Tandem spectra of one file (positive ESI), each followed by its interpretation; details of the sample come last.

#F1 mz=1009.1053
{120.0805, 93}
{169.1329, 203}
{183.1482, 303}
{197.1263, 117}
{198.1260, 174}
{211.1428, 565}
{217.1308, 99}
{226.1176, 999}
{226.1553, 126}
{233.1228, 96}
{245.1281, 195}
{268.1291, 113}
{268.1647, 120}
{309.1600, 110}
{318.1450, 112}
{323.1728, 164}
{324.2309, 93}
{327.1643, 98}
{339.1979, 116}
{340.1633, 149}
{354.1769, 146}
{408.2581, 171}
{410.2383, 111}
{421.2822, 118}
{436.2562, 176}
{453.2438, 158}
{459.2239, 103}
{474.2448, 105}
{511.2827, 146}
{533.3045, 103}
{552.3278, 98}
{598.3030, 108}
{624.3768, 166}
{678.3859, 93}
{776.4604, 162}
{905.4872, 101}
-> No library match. Formula: undetermined. Fragments with one fitting formula: 120.0805 C8H10N+. RT = 5.2 min

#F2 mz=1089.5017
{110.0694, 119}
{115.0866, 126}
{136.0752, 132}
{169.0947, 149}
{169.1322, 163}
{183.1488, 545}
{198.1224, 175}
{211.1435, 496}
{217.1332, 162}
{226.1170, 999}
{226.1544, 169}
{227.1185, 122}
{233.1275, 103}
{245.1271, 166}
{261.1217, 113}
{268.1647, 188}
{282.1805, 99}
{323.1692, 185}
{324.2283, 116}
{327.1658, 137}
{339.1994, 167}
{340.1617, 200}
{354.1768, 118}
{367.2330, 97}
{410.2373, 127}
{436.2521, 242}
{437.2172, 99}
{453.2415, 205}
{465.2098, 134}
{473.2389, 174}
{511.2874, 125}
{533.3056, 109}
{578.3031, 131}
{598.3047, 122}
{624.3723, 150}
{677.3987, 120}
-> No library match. Formula: undetermined. Fragments with one fitting formula: 115.0866 C5H11N2O+. RT = 5.0 min

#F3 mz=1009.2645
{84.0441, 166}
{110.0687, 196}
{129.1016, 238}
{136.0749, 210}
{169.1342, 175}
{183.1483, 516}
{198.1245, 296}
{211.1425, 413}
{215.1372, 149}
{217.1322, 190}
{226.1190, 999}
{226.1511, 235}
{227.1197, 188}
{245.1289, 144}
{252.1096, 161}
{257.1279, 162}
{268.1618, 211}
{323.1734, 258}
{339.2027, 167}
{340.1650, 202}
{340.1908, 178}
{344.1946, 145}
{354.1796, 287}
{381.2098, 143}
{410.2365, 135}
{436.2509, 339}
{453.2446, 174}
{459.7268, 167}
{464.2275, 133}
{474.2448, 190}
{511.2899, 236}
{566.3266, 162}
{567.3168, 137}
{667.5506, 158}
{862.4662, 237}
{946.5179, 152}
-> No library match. Formula: undetermined. Fragments with one fitting formula: 169.1342 C9H17N2O+, 84.0441 C4H6NO+. RT = 5.3 min

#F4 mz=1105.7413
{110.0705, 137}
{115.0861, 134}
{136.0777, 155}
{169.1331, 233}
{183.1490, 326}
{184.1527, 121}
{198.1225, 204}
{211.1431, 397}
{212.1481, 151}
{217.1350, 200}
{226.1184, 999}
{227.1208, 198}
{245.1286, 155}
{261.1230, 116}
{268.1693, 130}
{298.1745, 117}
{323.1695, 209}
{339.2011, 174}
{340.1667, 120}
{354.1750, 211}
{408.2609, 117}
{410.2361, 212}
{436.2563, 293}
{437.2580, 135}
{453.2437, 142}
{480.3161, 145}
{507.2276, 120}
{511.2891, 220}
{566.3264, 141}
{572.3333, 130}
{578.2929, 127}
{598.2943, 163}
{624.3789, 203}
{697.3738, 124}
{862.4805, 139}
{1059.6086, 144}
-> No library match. Formula: undetermined. Fragments with one fitting formula: 115.0861 C5H11N2O+, 110.0705 C5H8N3+. RT = 5.0 min

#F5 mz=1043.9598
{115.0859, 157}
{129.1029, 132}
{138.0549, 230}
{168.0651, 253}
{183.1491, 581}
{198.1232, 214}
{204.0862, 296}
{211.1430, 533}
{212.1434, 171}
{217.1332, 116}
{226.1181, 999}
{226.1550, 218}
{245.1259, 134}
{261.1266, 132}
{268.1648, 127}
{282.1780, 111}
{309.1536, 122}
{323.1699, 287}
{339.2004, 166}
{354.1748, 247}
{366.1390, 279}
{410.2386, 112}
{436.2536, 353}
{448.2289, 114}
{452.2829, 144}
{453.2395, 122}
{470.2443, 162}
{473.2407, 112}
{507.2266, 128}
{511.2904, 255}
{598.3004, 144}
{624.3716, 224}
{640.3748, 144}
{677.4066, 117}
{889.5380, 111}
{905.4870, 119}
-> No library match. Formula: undetermined. Fragments with one fitting formula: 138.0549 C7H8NO2+, 129.1029 C6H13N2O+, 115.0859 C5H11N2O+. RT = 5.0 min

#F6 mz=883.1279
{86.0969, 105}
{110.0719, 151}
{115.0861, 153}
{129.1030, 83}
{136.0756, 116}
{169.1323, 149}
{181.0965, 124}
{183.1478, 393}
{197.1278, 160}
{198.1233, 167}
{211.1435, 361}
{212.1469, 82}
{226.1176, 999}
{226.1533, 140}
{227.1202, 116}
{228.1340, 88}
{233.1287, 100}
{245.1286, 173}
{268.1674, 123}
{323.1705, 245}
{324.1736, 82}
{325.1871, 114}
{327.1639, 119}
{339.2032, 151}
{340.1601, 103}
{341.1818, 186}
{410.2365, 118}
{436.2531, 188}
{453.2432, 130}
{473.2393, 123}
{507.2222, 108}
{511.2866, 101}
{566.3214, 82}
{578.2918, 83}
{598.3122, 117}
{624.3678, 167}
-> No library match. Formula: undetermined. Fragments with one fitting formula: 136.0756 C8H10NO+, 115.0861 C5H11N2O+, 86.0969 C5H12N+. RT = 5.1 min

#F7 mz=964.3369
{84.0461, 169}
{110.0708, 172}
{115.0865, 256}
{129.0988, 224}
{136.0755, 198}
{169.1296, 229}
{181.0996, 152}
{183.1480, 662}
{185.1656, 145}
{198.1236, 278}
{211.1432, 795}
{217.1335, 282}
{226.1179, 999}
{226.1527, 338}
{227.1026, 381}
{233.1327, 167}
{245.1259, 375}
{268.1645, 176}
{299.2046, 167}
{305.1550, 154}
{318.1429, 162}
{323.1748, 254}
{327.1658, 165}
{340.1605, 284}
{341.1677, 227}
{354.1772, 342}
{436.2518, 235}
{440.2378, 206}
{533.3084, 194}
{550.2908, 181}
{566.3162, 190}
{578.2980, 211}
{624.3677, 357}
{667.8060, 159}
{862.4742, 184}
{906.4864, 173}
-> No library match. Formula: undetermined. Fragments with one fitting formula: 136.0755 C8H10NO+, 115.0865 C5H11N2O+, 110.0708 C5H8N3+. RT = 5.2 min

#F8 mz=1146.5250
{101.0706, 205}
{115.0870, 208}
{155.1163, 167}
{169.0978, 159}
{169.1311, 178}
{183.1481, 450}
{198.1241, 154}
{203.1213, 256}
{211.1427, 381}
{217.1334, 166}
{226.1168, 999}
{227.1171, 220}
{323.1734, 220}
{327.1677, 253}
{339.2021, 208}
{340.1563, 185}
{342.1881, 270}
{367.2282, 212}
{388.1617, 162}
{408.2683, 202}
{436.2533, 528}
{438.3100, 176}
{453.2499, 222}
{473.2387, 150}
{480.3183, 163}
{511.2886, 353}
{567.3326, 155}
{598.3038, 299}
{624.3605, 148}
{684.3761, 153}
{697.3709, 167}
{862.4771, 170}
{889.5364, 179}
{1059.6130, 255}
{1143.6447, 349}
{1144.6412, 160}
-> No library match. Formula: undetermined. Fragments with one fitting formula: 115.0870 C5H11N2O+, 101.0706 C4H9N2O+. RT = 5.1 min

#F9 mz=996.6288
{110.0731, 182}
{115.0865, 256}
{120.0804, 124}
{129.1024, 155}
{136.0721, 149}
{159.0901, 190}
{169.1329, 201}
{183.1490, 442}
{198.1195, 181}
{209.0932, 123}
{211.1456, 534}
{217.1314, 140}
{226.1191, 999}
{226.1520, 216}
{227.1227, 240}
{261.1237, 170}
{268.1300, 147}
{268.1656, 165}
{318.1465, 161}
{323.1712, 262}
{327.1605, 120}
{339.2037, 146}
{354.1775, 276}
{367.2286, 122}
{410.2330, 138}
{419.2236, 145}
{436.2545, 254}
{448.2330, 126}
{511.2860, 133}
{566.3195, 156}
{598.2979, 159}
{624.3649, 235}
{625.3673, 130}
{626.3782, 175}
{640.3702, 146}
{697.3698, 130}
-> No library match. Formula: undetermined. Fragments with one fitting formula: 129.1024 C6H13N2O+, 120.0804 C8H10N+, 115.0865 C5H11N2O+. RT = 5.1 min

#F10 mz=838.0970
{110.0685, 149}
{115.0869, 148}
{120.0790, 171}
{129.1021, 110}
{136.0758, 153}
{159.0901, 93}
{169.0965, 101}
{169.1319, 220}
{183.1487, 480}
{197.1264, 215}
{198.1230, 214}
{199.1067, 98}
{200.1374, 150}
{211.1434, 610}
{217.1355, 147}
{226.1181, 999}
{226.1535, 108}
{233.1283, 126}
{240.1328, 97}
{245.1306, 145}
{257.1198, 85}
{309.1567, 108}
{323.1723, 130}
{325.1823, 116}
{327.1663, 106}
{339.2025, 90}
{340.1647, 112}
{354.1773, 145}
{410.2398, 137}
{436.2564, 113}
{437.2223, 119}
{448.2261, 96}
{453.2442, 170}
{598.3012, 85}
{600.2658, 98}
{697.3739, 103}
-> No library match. Formula: undetermined. Fragments with one fitting formula: 136.0758 C8H10NO+, 129.1021 C6H13N2O+, 115.0869 C5H11N2O+. RT = 5.0 min

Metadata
Species: Homo sapiens
Acquired on: maXis
This injection: method: positive ESI, C18 RP-UPLC, maXis Impact, 5 uL injection; clinical group: healthy; extract: methanol-water (4:1); material: breast milk
